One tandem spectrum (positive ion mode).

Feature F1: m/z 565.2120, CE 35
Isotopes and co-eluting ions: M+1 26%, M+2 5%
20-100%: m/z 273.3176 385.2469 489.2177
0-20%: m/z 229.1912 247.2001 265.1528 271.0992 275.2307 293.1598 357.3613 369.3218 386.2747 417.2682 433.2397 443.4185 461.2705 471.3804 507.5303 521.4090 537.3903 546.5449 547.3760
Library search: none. No confident formula. RT = 4233 s

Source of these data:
Listed for the study as a whole: Petroselinum crispum, blank sample
Acquired on: LTQ-FT (Thermo Fisher Scientific)
This injection: organism: Petroselinum crispum; treatment: cultivation shelf grown, 15N labeled; tissue: root
Dataset: LC-MS analysis of parsley
